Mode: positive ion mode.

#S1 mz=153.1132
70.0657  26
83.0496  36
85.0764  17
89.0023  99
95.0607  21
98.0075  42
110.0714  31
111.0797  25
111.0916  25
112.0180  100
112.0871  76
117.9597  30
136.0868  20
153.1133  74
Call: Ion formula probably C7H13N4+. Retention time: 263 s.

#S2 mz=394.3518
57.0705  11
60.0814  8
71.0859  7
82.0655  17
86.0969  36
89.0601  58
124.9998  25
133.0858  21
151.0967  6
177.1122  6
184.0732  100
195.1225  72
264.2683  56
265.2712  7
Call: By mass alone: 151.0967 C6H15O4+, 133.0858 C6H13O3+, 89.0601 C4H9O2+, 86.0969 C5H12N+, 82.0655 C5H8N+, 71.0859 C5H11+, 60.0814 C3H10N+, 57.0705 C4H9+. Commonly read as 133.0858 (polyethylene glycol unit), 89.0601 (polyethylene glycol unit), though other structures fit. Retention time: 265 s.

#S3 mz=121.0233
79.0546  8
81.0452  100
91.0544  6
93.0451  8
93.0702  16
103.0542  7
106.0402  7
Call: Unassigned. Retention time: 268 s.

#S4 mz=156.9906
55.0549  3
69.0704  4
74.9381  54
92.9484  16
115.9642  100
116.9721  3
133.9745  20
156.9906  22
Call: Reads as inorganic or metal-containing ion. Retention time: 269 s.

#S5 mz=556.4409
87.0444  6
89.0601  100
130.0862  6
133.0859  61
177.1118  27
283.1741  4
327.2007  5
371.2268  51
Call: Likely Octaethylene glycol monododecyl ether, CCCCCCCCCCCCOCCOCCOCCOCCOCCOCCOCCOCCO or a close isomer (C28H58O9, [M+NH4]+). Retention time: 274 s.
Structure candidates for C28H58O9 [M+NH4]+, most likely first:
- Octaethylene glycol monododecyl ether, CCCCCCCCCCCCOCCOCCOCCOCCOCCOCCOCCOCCO (0.74)
- something else (0.26)
Assigned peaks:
- 87.0444 = C4H7O2+
- 89.0601 = C4H9O2+
- 133.0859 = C6H13O3+
- 177.1118 = C8H17O4+
- 327.2007 = C14H31O8+
- 371.2268 = C16H35O9+

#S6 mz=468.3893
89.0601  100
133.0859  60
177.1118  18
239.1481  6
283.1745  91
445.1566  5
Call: C24H54NO7+; most likely C24H50O7 as [M+NH4]+. No structure assigned. Retention time: 275 s.
Structure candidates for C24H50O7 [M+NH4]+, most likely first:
- Hexaethylene glycol monododecyl ether, CCCCCCCCCCCCOCCOCCOCCOCCOCCOCCO (0.21)
- CCCCCCCCCCC(C)OCCOCCOCCOCCOCCOCCO (in silico) (0.05)
- something else (0.74)
Assigned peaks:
- 283.1745 = C12H27O7+

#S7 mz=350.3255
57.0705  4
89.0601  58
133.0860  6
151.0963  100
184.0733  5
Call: [M+NH4]+ of C19H40O4; a weak lead is 2-[2-(2-tridecoxyethoxy)ethoxy]ethanol, CCCCCCCCCCCCCOCCOCCOCCO or something close to it. Retention time: 281 s.
Structure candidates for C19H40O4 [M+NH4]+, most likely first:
- 2-[2-(2-tridecoxyethoxy)ethoxy]ethanol, CCCCCCCCCCCCCOCCOCCOCCO (0.31)
- 2-[2-(2-tridecan-2-yloxyethoxy)ethoxy]ethanol, CCCCCCCCCCCC(C)OCCOCCOCCO (0.09)
- something else (0.60)
Assigned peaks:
- 57.0705 = C4H9+
- 151.0963 = C6H15O4+

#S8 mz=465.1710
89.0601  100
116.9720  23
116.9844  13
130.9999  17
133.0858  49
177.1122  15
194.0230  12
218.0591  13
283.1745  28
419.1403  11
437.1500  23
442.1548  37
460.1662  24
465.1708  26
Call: By mass alone: 133.0858 C6H13O3+, 89.0601 C4H9O2+. Commonly read as 133.0858 (polyethylene glycol unit), 89.0601 (polyethylene glycol unit), though other structures fit. Retention time: 283 s.

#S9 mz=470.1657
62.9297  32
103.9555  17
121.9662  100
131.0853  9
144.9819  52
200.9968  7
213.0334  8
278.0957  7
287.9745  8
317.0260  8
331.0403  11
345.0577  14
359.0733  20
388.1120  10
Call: By mass alone: 131.0853 C10H11+. Retention time: 286 s.

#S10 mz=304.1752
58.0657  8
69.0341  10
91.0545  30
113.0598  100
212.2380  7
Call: Likely C=C(C)C(=O)OCCOCCOCCOC(=O)C(=C)C (C14H22O6, [M+NH4]+). Retention time: 287 s.
Structure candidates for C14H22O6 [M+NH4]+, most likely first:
- C=C(C)C(=O)OCCOCCOCCOC(=O)C(=C)C (0.75)
- something else (0.25)
Assigned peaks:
- 69.0341 = C4H5O+
- 91.0545 = C7H7+
- 113.0598 = C6H9O2+

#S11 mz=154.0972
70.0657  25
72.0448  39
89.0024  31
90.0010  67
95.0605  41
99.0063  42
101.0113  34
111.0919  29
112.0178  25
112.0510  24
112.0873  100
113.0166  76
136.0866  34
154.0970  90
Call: C7H12N3O+; most likely C7H11N3O as [M+H]+. No structure assigned. Retention time: 287 s.
Structure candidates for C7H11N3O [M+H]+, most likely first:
- N-Acetylhistamine, CC(=O)NCCc1c[nH]cn1 (0.21)
- C=NC=C(N=CC)NC(C)=O (0.03)
- something else (0.76)
Assigned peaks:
- 70.0657 = C4H8N+ loss of C3H4N2O
- 72.0448 = C3H6NO+ loss of C4H6N2
- 95.0605 = C5H7N2+ loss of C2H5NO
- 111.0919 = C6H11N2+ loss of HNCO
- 112.0510 = C4H6N3O+ loss of C3H6
- 112.0873 = C5H10N3+ loss of C2H2O
- 136.0866 = C7H10N3+ loss of H2O
- 154.0970 = C7H12N3O+ precursor

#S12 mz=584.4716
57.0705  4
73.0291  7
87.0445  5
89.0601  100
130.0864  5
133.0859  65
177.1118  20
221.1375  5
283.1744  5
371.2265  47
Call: [M+NH4]+ of C30H62O9; a weak lead is CCCCCCCCCCCCCCOCCOCCOCCOCCOCCOCCOCCOCCO or something close to it. Retention time: 288 s.
Structure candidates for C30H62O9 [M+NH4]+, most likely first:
- CCCCCCCCCCCCCCOCCOCCOCCOCCOCCOCCOCCOCCO (0.59)
- something else (0.41)
Assigned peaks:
- 57.0705 = C4H9+
- 73.0291 = C3H5O2+
- 87.0445 = C4H7O2+
- 89.0601 = C4H9O2+
- 133.0859 = C6H13O3+
- 177.1118 = C8H17O4+
- 283.1744 = C12H27O7+

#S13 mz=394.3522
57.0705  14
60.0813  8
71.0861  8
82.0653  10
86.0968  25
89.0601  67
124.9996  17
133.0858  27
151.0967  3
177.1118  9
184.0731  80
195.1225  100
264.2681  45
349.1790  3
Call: By mass alone: 133.0858 C6H13O3+, 89.0601 C4H9O2+, 86.0968 C5H12N+, 82.0653 C5H8N+, 71.0861 C5H11+, 60.0813 C3H10N+, 57.0705 C4H9+. Commonly read as 133.0858 (polyethylene glycol unit), 89.0601 (polyethylene glycol unit), though other structures fit. Retention time: 291 s.

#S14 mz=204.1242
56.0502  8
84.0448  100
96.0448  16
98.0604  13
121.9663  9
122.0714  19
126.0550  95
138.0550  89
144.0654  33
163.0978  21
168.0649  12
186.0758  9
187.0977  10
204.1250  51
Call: Ion formula probably C10H14N5+. This spectrum alone may not be enough to confirm it. Much of the strong signal is not assigned to this ion. Retention time: 298 s.

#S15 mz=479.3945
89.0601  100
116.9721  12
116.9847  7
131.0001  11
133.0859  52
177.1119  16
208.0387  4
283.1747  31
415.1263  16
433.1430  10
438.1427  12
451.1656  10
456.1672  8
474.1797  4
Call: By mass alone: 133.0859 C6H13O3+, 89.0601 C4H9O2+. Commonly read as 133.0859 (polyethylene glycol unit), 89.0601 (polyethylene glycol unit), though other structures fit. Tentative formulas, best first: C26H55O7+ 0.17. Retention time: 298 s.

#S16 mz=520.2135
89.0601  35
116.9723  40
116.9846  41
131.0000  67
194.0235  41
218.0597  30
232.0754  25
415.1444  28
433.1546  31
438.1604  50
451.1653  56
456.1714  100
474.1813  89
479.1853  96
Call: By mass alone: 89.0601 C4H9O2+. Commonly read as 89.0601 (polyethylene glycol unit), though other structures fit. Retention time: 298 s.

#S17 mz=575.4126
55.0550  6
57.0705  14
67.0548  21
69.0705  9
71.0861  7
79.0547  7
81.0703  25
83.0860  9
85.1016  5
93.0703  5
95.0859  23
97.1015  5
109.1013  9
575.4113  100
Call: C29H60NaO9+; most likely C29H60O9 as [M+Na]+. No structure assigned. Another ion of the same compound would help confirm this. Retention time: 299 s.
Assigned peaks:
- 55.0550 = C4H7+
- 57.0705 = C4H9+
- 67.0548 = C5H7+
- 69.0705 = C5H9+
- 71.0861 = C5H11+
- 79.0547 = C6H7+
- 81.0703 = C6H9+
- 83.0860 = C6H11+
- 85.1016 = C6H13+
- 93.0703 = C7H9+
- 95.0859 = C7H11+
- 97.1015 = C7H13+
- 109.1013 = C8H13+
- 575.4113 = C29H60NaO9+ precursor

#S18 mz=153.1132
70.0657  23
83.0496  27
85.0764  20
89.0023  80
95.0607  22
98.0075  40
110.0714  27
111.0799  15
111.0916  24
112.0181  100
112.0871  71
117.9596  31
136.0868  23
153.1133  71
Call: Ion formula probably C7H13N4+. Retention time: 299 s.

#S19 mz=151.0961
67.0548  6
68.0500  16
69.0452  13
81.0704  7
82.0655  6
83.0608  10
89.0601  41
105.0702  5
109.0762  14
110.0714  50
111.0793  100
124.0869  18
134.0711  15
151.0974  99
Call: Composition C6H15O4+; not identified further. A better scan would help confirm this. Much of the strong signal is not assigned to this ion. Retention time: 300 s.

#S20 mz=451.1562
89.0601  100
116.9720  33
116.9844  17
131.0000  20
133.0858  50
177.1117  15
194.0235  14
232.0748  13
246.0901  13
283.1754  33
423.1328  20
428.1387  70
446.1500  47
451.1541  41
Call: By mass alone: 133.0858 C6H13O3+, 89.0601 C4H9O2+. Commonly read as 133.0858 (polyethylene glycol unit), 89.0601 (polyethylene glycol unit), though other structures fit. Retention time: 301 s.

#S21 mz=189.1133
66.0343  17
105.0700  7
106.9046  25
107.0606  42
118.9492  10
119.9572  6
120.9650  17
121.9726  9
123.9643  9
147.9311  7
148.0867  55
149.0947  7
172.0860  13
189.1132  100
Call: Ion formula probably C10H13N4+. This spectrum alone may not be enough to confirm it. Retention time: 301 s.
Assigned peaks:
- 66.0343 = C4H4N+
- 105.0700 = C8H9+ loss of C2H4N4
- 107.0606 = C6H7N2+ loss of C4H6N2
- 148.0867 = C8H10N3+ loss of C2H3N
- 149.0947 = C8H11N3+•
- 189.1132 = C10H13N4+ precursor

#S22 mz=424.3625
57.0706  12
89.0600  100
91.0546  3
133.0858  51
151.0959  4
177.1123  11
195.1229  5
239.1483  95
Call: Likely Laureth-5, CCCCCCCCCCCCOCCOCCOCCOCCOCCO or a close isomer (C22H46O6, [M+NH4]+). Retention time: 302 s.
Structure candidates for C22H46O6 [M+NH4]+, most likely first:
- Laureth-5, CCCCCCCCCCCCOCCOCCOCCOCCOCCO (0.24)
- CCCCCCCCCCC(C)OCCOCCOCCOCCOCCO (0.17)
- CCCCCCCCCC(CC)OCCOCCOCCOCCOCCO (0.09)
- CCCCCCCC(CCCC)OCCOCCOCCOCCOCCO (0.04)
- something else (0.46)
Assigned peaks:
- 57.0706 = C4H9+
- 151.0959 = C6H15O4+
- 195.1229 = C8H19O5+
- 239.1483 = C10H23O6+

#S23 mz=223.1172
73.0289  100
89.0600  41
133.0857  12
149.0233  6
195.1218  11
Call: [M+H]+ of C9H18O6; best candidate, uncertain: 2-[2-[2-(2-hydroxyethoxy)ethoxy]ethoxy]ethyl formate, O=COCCOCCOCCOCCO. Retention time: 302 s.
Structure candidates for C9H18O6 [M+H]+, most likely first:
- 2-[2-[2-(2-hydroxyethoxy)ethoxy]ethoxy]ethyl formate, O=COCCOCCOCCOCCO (0.64)
- something else (0.36)
Assigned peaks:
- 73.0289 = C3H5O2+
- 89.0600 = C4H9O2+
- 133.0857 = C6H13O3+ loss of C3H6O3

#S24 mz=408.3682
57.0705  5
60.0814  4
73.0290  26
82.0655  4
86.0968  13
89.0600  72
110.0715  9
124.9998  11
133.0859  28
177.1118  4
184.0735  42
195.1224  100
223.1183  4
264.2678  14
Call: By mass alone: 133.0859 C6H13O3+, 110.0715 C5H8N3+, 89.0600 C4H9O2+, 86.0968 C5H12N+, 73.0290 C3H5O2+, 57.0705 C4H9+. Commonly read as 133.0859 (polyethylene glycol unit), 89.0600 (polyethylene glycol unit), though other structures fit. Retention time: 307 s.

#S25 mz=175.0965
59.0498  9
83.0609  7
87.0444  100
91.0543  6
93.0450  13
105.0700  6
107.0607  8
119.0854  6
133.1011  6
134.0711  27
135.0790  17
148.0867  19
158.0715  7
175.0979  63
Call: C9H11N4+; most likely C9H10N4 as [M+H]+. No structure assigned. Retention time: 308 s.

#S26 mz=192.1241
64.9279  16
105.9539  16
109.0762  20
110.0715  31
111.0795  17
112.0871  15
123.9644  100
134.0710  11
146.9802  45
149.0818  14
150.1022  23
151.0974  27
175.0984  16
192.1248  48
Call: Ion formula probably C9H14N5+. Retention time: 309 s.

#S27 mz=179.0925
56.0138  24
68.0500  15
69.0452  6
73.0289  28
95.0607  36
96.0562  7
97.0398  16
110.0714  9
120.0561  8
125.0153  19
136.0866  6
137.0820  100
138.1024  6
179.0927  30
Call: C8H11N4O+; most likely C8H10N4O as [M+H]+. No structure assigned. Retention time: 311 s.
Structure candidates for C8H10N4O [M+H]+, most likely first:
- 5-methyl-3-[(4-methylpyrazol-1-yl)methyl]-1,2,4-oxadiazole, Cc1cnn(Cc2noc(C)n2)c1 (0.11)
- 5-methyl-3-[(5-methylpyrazol-1-yl)methyl]-1,2,4-oxadiazole, Cc1nc(Cn2nccc2C)no1 (0.05)
- 5-methyl-3-[(3-methylpyrazol-1-yl)methyl]-1,2,4-oxadiazole, Cc1ccn(Cc2noc(C)n2)n1 (0.04)
- something else (0.80)
Assigned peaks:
- 56.0138 = C2H2NO+
- 68.0500 = C4H6N+
- 69.0452 = C3H5N2+
- 95.0607 = C5H7N2+ loss of C3H4N2O
- 96.0562 = C4H6N3+ loss of C4H5NO
- 97.0398 = C4H5N2O+ loss of C4H6N2
- 110.0714 = C5H8N3+ loss of C3H3NO
- 120.0561 = C6H6N3+ loss of C2H5NO
- 136.0866 = C7H10N3+ loss of HNCO
- 137.0820 = C6H9N4+ loss of C2H2O
- 179.0927 = C8H11N4O+ precursor

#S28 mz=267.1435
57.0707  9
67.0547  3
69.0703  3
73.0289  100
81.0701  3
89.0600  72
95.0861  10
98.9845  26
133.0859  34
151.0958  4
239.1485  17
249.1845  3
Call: C11H23O7+; most likely C11H22O7 as [M+H]+. No structure assigned. Retention time: 314 s.
Structure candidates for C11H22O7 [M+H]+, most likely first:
- O=COCCOCCOCCOCCOCCO (in silico) (0.20)
- something else (0.80)
Assigned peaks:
- 57.0707 = C4H9+
- 73.0289 = C3H5O2+
- 89.0600 = C4H9O2+
- 95.0861 = C7H11+
- 133.0859 = C6H13O3+
- 239.1485 = C10H23O6+ loss of CO

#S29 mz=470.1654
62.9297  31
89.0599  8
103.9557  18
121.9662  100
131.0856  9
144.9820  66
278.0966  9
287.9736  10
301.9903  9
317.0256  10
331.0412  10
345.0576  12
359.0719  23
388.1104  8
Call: By mass alone: 131.0856 C10H11+, 89.0599 C4H9O2+. Retention time: 320 s.

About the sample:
Acquired on: q-exactive plus
Study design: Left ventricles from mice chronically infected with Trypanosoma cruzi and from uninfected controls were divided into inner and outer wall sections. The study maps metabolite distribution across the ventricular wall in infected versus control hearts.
Sample metadata: run type: blank
Study: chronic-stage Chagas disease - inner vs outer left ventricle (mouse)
